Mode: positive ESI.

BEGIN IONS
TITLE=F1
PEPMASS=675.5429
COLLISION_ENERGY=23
184.0733 100 C5H15NO4P+
675.5449 4 C37H76N2O6P+ (precursor)
END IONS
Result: Likely formula C37H75N2O6P ([M+H]+, ion C37H76N2O6P+). This scan alone may not settle the call. Confidence 0.85. Observed at 390 s.

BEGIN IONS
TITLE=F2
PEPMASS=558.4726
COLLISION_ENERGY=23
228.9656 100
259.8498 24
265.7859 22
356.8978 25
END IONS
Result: The ion is C32H64NO6+. This scan alone may not settle the call. Some main peaks are unassigned, so the spectrum may be mixed. Observed at 384 s.

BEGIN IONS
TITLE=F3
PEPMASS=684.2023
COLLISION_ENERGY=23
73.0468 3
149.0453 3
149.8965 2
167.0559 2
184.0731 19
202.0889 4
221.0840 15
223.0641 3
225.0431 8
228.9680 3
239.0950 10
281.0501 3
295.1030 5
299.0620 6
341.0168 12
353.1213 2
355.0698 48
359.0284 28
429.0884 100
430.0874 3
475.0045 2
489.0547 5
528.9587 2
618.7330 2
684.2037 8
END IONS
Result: Likely siloxane background ion. Confidence 0.95. Observed at 382 s.

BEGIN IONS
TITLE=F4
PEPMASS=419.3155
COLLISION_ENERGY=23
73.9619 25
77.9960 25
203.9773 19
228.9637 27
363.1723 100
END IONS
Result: Ion formula probably C26H43O4+. Some main peaks are unassigned, so the spectrum may be mixed. Observed at 385 s.

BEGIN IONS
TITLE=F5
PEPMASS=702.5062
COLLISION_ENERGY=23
184.0733 100 C5H15NO4P+
185.0769 7
702.5038 13 C38H73NO8P+ (precursor)
END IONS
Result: Likely the lipid PC 30:2 (C38H72NO8P, [M+H]+). Confidence 0.88. Observed at 385 s.

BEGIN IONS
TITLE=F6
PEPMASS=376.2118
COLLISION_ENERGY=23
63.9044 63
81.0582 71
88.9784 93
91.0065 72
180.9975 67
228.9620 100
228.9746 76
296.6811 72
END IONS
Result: Ion formula probably C21H30NO5+. Another ion of the same compound would help confirm this. Some main peaks are unassigned, so the spectrum may be mixed. Observed at 376 s.

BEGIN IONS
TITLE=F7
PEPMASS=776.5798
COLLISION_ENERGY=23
184.0732 100 C5H15NO4P+
185.0770 2
776.5789 35 C42H83NO9P+ (precursor)
END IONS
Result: Likely the lipid PC 34:1;O (C42H82NO9P, [M+H]+). Confidence 0.73. Observed at 378 s.

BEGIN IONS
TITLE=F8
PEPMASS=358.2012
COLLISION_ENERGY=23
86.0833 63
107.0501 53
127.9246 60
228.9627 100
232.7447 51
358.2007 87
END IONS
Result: The ion is C21H28NO4+. This scan alone may not settle the call. Observed at 391 s.

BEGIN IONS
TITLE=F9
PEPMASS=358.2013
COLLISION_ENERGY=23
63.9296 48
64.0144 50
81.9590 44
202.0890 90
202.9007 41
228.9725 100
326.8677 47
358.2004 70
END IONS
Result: Ion formula probably C21H28NO4+. This scan alone may not settle the call. Observed at 381 s.

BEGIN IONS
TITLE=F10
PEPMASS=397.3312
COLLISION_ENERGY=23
57.0699 8 C4H9+
71.0855 2 C5H11+
81.0698 9 C6H9+
83.0860 1 C6H11+
85.1013 1 C6H13+
95.0855 2 C7H11+
99.0805 2 C6H11O+
109.1010 1 C8H13+
127.1117 14 C8H15O+
137.1324 1 C10H17+
155.1431 10 C10H19O+
228.9584 1
228.9726 1
230.9796 1
247.1008 1
247.7668 1
269.8593 1
292.2130 1
371.7405 1
397.3308 100 C24H45O4+ (precursor)
END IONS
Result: The ion is C24H45O4+. Confidence 0.99. Observed at 382 s.
Chance of each structure for C24H46O5 [M+H-H2O]+: 18% [2-(hydroxymethyl)-2-(octanoyloxymethyl)butyl] decanoate, CCCCCCCCCC(=O)OCC(CC)(CO)COC(=O)CCCCCCC | 82% none of these

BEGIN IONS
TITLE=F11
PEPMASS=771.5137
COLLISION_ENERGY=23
80.9477 3
81.9993 2
120.9663 8
152.1704 2
176.9798 3
184.0739 11 C9H12O4+•
202.0887 5
228.9709 7
229.8569 3
313.2735 13 C19H37O3+
339.2899 15 C21H39O3+
358.0597 2
361.2705 3
402.1844 2
431.2182 4
433.2324 91 C19H39NaO7P+
459.2480 100 C21H41NaO7P+
461.2664 3
771.5132 29 C40H77NaO10P+ (precursor)
END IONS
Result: Ion formula probably C40H77NaO10P+. Observed at 382 s.

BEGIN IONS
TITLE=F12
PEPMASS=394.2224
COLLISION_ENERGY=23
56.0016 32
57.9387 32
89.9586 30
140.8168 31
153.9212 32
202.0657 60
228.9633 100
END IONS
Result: Ion formula probably C21H32NO6+. This scan alone may not settle the call. Observed at 386 s.

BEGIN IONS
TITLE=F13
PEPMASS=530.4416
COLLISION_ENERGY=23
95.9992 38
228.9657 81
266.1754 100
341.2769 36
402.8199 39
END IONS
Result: The ion is C30H60NO6+. This scan alone may not settle the call. Some main peaks are unassigned, so the spectrum may be mixed. Observed at 377 s.

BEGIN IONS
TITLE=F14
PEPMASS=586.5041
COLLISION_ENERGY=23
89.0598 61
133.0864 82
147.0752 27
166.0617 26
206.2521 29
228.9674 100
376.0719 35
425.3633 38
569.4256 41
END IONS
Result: The ion is C34H68NO6+. This scan alone may not settle the call. Some main peaks are unassigned, so the spectrum may be mixed. Observed at 388 s.

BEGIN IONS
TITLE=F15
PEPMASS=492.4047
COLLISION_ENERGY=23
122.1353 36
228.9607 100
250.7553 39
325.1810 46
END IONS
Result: Ion formula probably C30H54NO4+. This scan alone may not settle the call. Some main peaks are unassigned, so the spectrum may be mixed. Observed at 390 s.

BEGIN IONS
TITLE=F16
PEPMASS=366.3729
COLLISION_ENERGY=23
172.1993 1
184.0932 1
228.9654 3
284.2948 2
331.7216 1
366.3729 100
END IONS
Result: Ion formula probably C24H48NO+. Observed at 376 s.

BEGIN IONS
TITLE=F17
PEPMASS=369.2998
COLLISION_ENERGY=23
57.0699 12 C4H9+
67.0541 1
71.0854 1
81.0698 7 C6H9+
95.0854 1
99.0804 3 C6H11O+
109.1011 4 C8H13+
127.1117 25 C8H15O+
133.9721 1
145.1218 1
155.0229 1
155.1431 1
221.2203 1
224.0962 1
225.1838 1
228.9618 1
306.9499 1
369.2997 100 C22H41O4+ (precursor)
END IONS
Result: Ion formula probably C22H41O4+. Observed at 387 s.

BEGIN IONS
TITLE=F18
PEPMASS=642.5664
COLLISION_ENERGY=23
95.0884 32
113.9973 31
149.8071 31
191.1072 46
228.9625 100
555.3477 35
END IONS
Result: Ion formula probably C38H76NO6+. This scan alone may not settle the call. Some main peaks are unassigned, so the spectrum may be mixed. Observed at 381 s.

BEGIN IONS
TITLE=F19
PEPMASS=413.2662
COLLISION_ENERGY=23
102.9416 1
189.0158 1 C8H6NaO4+
228.9642 2
301.1409 8 C16H22NaO4+
413.2659 100 C24H38NaO4+ (precursor)
END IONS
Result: Tentatively Dioctyl Phthalate, CCCCCCCCOC(=O)c1ccccc1C(=O)OCCCCCCCC or a related isomer (C24H38O4, [M+Na]+). Likely class: Benzene and substituted derivatives. Confidence 0.53. Observed at 382 s.
Chance of each structure for C24H38O4 [M+Na]+: 47% Dioctyl Phthalate, CCCCCCCCOC(=O)c1ccccc1C(=O)OCCCCCCCC | 26% Diisooctyl phthalate, CC(C)CCCCCOC(=O)c1ccccc1C(=O)OCCCCCC(C)C | 3% CCCCCCC(C)OC(=O)c1ccccc1C(=O)OC(C)CCCCCC | 24% none of these

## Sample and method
Sample origin: Homo sapiens
Acquired on: Thermo Orbitrap Exploris 240
Time: 48 hours post infection
Material: cultured fibroblast cells
Strain: HFF-hTERT fibroblasts
Treatment: HCMV infection (TB40/E-GFP)
Sample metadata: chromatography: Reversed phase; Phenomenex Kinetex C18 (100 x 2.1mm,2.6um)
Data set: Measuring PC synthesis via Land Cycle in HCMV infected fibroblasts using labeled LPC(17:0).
